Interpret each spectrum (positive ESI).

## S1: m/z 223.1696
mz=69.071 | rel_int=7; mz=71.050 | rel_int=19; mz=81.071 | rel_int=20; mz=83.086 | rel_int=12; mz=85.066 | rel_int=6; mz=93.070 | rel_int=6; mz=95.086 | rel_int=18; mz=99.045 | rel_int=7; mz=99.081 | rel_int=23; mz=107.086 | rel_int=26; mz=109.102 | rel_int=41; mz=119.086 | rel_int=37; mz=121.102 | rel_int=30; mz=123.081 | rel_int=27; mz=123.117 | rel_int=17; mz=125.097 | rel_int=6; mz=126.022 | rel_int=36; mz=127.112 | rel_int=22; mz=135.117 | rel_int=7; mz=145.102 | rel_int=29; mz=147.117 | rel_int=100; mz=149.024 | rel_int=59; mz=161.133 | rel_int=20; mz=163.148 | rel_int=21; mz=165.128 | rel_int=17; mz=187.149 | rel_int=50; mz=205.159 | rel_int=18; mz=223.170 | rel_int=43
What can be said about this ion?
Ion C14H23O2+, likely [M+H]+ of C14H22O2; structure open. Elutes at 1009 s.
Annotated peaks: 69.071: C5H9+; 71.050: C4H7O+; 81.071: C6H9+; 83.086: C6H11+; 85.066: C5H9O+; 93.070: C7H9+; 95.086: C7H11+; 99.045: C5H7O2+; 99.081: C6H11O+; 107.086: C8H11+; 109.102: C8H13+; 119.086: C9H11+; 121.102: C9H13+; 123.081: C8H11O+; 123.117: C9H15+; 125.097: C8H13O+; 127.112: C8H15O+; 135.117: C10H15+; 145.102: C11H13+; 147.117: C11H15+; 161.133: C12H17+; 163.148: C12H19+; 165.128: C11H17O+; 187.149: C14H19+; 205.159: C14H21O+; 223.170: C14H23O2+ (precursor)

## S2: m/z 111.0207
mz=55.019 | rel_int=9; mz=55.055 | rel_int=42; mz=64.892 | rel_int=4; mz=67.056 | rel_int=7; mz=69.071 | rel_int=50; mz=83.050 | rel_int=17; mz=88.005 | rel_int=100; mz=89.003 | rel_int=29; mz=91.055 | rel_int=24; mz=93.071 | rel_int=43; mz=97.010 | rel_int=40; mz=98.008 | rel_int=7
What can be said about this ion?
By mass alone: 55.019 C3H3O+. No formula scored well. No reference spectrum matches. Elutes at 1019 s.

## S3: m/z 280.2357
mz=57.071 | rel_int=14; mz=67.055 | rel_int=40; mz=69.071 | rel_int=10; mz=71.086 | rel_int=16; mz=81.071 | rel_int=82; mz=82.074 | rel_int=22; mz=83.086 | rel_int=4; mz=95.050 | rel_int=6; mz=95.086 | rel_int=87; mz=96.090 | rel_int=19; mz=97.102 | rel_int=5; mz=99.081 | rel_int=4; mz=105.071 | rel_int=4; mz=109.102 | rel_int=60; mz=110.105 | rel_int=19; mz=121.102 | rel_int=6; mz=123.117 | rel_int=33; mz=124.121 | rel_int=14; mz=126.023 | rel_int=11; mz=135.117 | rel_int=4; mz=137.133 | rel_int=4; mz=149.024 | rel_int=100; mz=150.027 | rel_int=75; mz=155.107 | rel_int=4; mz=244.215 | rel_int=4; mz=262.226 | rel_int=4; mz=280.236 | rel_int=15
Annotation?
The ion is C18H31O2+. The selected precursor is its M+1 isotope peak. Elutes at 1014 s.

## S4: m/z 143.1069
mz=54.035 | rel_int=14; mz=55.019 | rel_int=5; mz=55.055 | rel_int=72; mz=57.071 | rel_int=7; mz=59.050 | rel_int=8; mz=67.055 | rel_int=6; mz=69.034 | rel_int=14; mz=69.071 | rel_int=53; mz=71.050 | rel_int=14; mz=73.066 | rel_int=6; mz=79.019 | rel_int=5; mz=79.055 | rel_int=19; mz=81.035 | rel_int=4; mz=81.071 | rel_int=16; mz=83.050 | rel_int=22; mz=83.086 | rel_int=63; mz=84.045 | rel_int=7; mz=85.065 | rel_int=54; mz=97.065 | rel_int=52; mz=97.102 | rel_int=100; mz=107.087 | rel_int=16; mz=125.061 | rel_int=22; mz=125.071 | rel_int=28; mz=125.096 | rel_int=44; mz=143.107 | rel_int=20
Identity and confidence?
Ion C8H15O2+, likely [M+H]+ of C8H14O2; structure open. Elutes at 1004 s.
Annotated peaks: 55.019: C3H3O+; 55.055: C4H7+; 57.071: C4H9+; 59.050: C3H7O+; 67.055: C5H7+; 69.034: C4H5O+; 69.071: C5H9+; 71.050: C4H7O+; 73.066: C4H9O+; 79.055: C6H7+; 81.035: C5H5O+; 81.071: C6H9+; 83.050: C5H7O+; 83.086: C6H11+; 85.065: C5H9O+; 97.065: C6H9O+; 97.102: C7H13+; 107.087: C8H11+; 125.096: C8H13O+; 143.107: C8H15O2+ (precursor)

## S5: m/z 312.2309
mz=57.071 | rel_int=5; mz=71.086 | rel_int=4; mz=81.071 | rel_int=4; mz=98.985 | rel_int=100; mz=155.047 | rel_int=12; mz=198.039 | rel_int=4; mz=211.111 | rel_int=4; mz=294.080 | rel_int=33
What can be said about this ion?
Ion formula probably C14H35NO4P+. Elutes at 1021 s.
Annotated peaks: 57.071: C4H9+; 71.086: C5H11+; 81.071: C6H9+; 98.985: H4O4P+; 155.047: C4H12O4P+; 211.111: C8H20O4P+
Structure candidates for C14H31O4P [M+NH4]+, most likely first: dibutyl hexyl phosphate, CCCCCCOP(=O)(OCCCC)OCCCC (0.11); butyl ethyl octyl phosphate, CCCCCCCCOP(=O)(OCC)OCCCC (0.04); not listed (0.85)

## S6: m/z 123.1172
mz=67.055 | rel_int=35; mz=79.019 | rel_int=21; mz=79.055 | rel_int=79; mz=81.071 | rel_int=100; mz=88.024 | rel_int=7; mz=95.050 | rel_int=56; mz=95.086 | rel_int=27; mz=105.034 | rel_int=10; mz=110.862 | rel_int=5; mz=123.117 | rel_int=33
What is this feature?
Ion formula probably C9H15+. A better scan would help confirm this. Elutes at 1006 s.
Annotated peaks: 67.055: C5H7+; 79.055: C6H7+; 81.071: C6H9+; 95.086: C7H11+; 123.117: C9H15+ (precursor)

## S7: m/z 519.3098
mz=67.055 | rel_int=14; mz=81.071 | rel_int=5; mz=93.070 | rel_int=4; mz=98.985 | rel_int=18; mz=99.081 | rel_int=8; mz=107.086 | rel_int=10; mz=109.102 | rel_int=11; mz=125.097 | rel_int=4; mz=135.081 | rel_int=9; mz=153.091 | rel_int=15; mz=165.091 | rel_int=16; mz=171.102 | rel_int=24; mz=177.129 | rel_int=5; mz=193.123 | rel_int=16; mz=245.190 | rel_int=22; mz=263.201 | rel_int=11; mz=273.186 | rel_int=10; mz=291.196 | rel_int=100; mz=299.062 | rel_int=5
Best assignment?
By mass alone: 109.102 C8H13+, 107.086 C8H11+, 99.081 C6H11O+, 67.055 C5H7+. Tentative formulas, best first: C26H48O8P+ (score 0.28, explains 91%). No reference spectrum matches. Elutes at 1018 s.

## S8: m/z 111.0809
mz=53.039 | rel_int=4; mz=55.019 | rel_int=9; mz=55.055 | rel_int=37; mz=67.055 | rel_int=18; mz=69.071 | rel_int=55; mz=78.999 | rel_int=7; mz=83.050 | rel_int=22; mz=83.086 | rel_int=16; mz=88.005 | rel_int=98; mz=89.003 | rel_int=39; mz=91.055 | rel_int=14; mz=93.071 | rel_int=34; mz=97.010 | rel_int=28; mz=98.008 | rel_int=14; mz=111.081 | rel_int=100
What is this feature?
The ion is C7H11O+. A better scan would help confirm this. Elutes at 1009 s.

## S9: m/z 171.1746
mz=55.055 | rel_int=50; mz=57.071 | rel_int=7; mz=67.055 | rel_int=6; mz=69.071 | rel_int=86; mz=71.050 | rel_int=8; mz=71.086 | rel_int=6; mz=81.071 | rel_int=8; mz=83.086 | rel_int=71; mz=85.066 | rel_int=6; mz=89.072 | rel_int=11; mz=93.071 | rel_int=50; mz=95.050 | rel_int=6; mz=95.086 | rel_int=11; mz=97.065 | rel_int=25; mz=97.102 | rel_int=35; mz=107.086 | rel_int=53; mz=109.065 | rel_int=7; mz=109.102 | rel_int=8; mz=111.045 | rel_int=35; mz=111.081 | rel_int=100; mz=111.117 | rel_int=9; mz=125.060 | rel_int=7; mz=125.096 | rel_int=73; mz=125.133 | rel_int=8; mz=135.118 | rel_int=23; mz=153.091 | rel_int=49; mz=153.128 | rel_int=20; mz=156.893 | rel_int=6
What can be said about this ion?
Ion C11H23O+, likely [M+H]+ of C11H22O; structure open. Some main peaks are unassigned, so the spectrum may be mixed. Elutes at 1016 s.

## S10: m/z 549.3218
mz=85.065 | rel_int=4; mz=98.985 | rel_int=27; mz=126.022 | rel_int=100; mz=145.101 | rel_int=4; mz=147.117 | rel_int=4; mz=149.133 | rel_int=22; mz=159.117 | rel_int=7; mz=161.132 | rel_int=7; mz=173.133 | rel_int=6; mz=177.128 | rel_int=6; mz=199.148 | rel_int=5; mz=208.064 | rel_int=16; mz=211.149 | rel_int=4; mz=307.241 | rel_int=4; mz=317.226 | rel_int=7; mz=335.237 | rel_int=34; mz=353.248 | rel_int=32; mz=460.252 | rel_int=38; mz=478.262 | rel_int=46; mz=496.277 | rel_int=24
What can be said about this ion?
Ion formula probably C26H49N2O8S+. Another ion of the same compound would help confirm this. Elutes at 1013 s.
Annotated peaks: 85.065: C5H9O+; 126.022: C2H8NO3S+; 145.101: C11H13+; 147.117: C11H15+; 149.133: C11H17+; 159.117: C12H15+; 161.132: C12H17+; 173.133: C13H17+; 177.128: C12H17O+; 199.148: C15H19+; 211.149: C16H19+; 317.226: C16H33N2O2S+; 460.252: C26H38NO4S+; 478.262: C26H40NO5S+; 496.277: C26H42NO6S+

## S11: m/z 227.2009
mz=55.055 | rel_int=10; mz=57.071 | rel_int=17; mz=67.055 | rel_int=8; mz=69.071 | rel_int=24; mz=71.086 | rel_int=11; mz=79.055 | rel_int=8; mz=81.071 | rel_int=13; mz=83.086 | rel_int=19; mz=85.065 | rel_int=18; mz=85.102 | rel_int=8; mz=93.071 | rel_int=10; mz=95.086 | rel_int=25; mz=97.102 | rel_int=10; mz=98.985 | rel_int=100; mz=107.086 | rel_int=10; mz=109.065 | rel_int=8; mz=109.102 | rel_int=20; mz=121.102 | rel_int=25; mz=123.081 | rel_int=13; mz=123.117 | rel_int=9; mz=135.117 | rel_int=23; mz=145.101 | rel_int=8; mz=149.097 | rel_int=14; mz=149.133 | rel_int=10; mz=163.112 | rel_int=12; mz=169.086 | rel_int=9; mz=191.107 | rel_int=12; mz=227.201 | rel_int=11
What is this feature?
Ion C14H27O2+, likely [M+H]+ of C14H26O2; structure open. Class: Fatty Acyls. Elutes at 1009 s.
Annotated peaks: 55.055: C4H7+; 57.071: C4H9+; 67.055: C5H7+; 69.071: C5H9+; 71.086: C5H11+; 79.055: C6H7+; 81.071: C6H9+; 83.086: C6H11+; 85.065: C5H9O+; 85.102: C6H13+; 93.071: C7H9+; 95.086: C7H11+; 97.102: C7H13+; 107.086: C8H11+; 109.065: C7H9O+; 109.102: C8H13+; 121.102: C9H13+; 123.081: C8H11O+; 123.117: C9H15+; 149.133: C11H17+; 227.201: C14H27O2+ (precursor)

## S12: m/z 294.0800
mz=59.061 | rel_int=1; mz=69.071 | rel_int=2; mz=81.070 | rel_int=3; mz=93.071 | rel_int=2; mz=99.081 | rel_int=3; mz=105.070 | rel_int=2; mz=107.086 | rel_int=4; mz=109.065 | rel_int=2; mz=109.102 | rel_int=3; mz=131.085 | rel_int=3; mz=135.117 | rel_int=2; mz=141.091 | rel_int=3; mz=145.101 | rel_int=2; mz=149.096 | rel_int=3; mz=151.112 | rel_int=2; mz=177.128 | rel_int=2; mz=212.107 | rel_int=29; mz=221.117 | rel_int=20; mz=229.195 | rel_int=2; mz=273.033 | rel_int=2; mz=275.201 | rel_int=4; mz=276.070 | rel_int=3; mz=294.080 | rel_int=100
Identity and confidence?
Precursor loses H2O to 276.070. By mass alone: 145.101 C11H13+, 135.117 C10H15+, 131.085 C10H11+, 109.102 C8H13+, 107.086 C8H11+, 105.070 C8H9+, 99.081 C6H11O+, 93.071 C7H9+, 81.070 C6H9+, 69.071 C5H9+. No formula scored well. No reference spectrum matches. Elutes at 1020 s.

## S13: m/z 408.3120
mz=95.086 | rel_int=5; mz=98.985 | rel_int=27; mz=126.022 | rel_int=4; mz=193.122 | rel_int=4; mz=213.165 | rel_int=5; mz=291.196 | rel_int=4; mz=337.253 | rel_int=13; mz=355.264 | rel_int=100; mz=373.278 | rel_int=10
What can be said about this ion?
[M+NH4]+ of C24H38O4; a weak lead is 7alpha-hydroxy-3-oxo-5beta-cholan-24-oate, CC(CCC(=O)O)C1CCC2C3C(O)CC4CC(=O)CCC4(C)C3CCC12C or something close to it. Class: Steroids and steroid derivatives. Elutes at 1020 s.
Annotated peaks: 95.086: C7H11+; 193.122: C12H17O2+; 213.165: C16H21+; 291.196: C18H27O3+; 337.253: C24H33O+; 355.264: C24H35O2+; 373.278: C24H37O3+
Structure candidates for C24H38O4 [M+NH4]+, most likely first: Apocholic acid, CC(CCC(=O)O)C1CCC2=C3CCC4CC(O)CCC4(C)C3CC(O)C21C (0.30); 7alpha-hydroxy-3-oxo-5beta-cholan-24-oate, CC(CCC(=O)O)C1CCC2C3C(O)CC4CC(=O)CCC4(C)C3CCC12C (0.12); not listed (0.58)

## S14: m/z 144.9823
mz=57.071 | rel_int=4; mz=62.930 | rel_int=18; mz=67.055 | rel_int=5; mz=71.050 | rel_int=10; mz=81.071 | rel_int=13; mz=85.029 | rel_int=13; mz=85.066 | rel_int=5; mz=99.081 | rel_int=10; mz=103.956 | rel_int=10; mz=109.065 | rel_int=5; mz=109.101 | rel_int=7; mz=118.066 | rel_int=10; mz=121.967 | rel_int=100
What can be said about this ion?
No formula scored well. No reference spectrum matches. Elutes at 1007 s.

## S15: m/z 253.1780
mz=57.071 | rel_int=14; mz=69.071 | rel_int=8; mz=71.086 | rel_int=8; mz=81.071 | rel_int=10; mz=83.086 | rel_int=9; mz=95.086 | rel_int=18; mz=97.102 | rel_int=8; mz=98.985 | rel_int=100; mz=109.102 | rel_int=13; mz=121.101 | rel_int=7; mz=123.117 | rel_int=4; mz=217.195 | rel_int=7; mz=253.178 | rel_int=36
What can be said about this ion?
Ion formula probably C13H26NaO3+. Elutes at 1006 s.

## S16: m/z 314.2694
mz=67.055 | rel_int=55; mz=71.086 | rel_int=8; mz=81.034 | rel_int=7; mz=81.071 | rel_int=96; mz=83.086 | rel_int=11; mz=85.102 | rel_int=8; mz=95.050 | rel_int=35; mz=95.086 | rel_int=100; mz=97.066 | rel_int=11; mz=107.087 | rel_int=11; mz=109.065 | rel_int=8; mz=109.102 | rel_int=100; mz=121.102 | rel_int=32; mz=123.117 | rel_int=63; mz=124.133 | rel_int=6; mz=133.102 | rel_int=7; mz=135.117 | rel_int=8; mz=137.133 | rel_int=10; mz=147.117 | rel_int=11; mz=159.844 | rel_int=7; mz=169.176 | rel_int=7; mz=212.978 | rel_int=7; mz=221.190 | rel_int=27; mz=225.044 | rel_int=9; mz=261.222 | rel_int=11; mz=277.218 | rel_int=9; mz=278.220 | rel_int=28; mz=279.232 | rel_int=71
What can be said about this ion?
Tentatively the lipid FA 18:2;O (C18H32O3, [M+NH4]+). Elutes at 1014 s.
Annotated peaks: 67.055: C5H7+; 71.086: C5H11+; 81.034: C5H5O+; 81.071: C6H9+; 83.086: C6H11+; 85.102: C6H13+; 95.050: C6H7O+; 95.086: C7H11+; 97.066: C6H9O+; 107.087: C8H11+; 109.065: C7H9O+; 109.102: C8H13+; 121.102: C9H13+; 123.117: C9H15+; 133.102: C10H13+; 135.117: C10H15+; 137.133: C10H17+; 147.117: C11H15+; 221.190: C15H25O+; 261.222: C18H29O+; 279.232: C18H31O2+

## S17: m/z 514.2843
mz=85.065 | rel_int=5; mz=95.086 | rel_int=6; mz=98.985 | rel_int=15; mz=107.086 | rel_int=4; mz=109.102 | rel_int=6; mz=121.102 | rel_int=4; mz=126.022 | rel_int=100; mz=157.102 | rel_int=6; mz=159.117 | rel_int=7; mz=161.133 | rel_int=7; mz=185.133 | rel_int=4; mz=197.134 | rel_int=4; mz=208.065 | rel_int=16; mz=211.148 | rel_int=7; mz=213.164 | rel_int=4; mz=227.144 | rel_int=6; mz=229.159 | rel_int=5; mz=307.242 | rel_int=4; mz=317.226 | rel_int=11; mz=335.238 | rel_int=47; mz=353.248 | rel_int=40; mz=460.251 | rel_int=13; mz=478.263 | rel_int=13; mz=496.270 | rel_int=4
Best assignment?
Ion C26H44NO7S+, likely [M+H]+ of C26H43NO7S; structure open. Elutes at 1011 s.
Annotated peaks: 85.065: C5H9O+; 95.086: C7H11+; 107.086: C8H11+; 109.102: C8H13+; 121.102: C9H13+; 126.022: C2H8NO3S+; 157.102: C12H13+; 159.117: C12H15+; 161.133: C12H17+; 185.133: C14H17+; 197.134: C15H17+; 208.065: C7H14NO4S+; 211.148: C16H19+; 213.164: C16H21+; 227.144: C16H19O+; 229.159: C16H21O+; 307.242: C23H31+; 317.226: C24H29+; 335.238: C24H31O+; 353.248: C24H33O2+; 478.263: C26H40NO5S+
Structure candidates for C26H43NO7S [M+H]+, most likely first: 7-oxo-taurodeoxycholate, CC(CCC(=O)NCCS(=O)(=O)O)C1CCC2C3C(=O)CC4CC(O)CCC4(C)C3CC(O)C12C (0.07); CC(CCC(=O)NCCS(=O)(=O)O)C1CCC2C3C(=O)C(O)C4CC(O)CCC4(C)C3CCC12C (in silico) (0.06); not listed (0.87)

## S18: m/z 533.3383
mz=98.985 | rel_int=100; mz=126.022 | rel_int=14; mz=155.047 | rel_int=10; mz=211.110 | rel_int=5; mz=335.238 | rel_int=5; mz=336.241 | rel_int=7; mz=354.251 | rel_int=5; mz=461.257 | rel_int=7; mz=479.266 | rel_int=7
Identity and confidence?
No formula scored well. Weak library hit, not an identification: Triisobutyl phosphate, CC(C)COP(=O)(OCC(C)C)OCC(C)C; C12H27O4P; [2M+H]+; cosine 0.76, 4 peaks. Elutes at 1019 s.

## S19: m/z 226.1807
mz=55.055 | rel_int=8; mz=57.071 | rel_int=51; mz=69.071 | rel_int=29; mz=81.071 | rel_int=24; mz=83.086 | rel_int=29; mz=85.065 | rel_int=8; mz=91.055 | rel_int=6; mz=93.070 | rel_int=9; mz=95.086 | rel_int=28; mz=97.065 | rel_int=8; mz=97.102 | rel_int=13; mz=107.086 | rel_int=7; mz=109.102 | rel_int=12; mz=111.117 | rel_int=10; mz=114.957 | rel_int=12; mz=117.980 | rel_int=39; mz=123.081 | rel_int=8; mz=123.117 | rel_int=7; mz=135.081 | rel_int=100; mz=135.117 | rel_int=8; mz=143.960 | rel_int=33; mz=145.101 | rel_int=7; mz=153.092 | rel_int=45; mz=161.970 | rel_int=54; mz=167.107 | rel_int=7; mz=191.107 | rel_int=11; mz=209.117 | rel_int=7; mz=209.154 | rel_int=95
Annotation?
Ion C13H24NO2+, likely [M+NH4]+ of C13H20O2; structure open. Elutes at 1012 s.
Annotated peaks: 55.055: C4H7+; 57.071: C4H9+; 69.071: C5H9+; 81.071: C6H9+; 83.086: C6H11+; 85.065: C5H9O+; 91.055: C7H7+; 93.070: C7H9+; 95.086: C7H11+; 97.065: C6H9O+; 97.102: C7H13+; 107.086: C8H11+; 109.102: C8H13+; 111.117: C8H15+; 123.081: C8H11O+; 123.117: C9H15+; 135.117: C10H15+; 145.101: C11H13+; 153.092: C9H13O2+; 167.107: C10H15O2+; 209.154: C13H21O2+

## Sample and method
Sample origin: Mus musculus
Acquired on: Q-Exactive
Study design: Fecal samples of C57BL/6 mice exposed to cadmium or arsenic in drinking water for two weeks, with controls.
Sample: medium: drinking water; method: nanoLC Q-Exactive positive DDA; strain: C57BL/6; time: 2 weeks exposure; material: feces
Data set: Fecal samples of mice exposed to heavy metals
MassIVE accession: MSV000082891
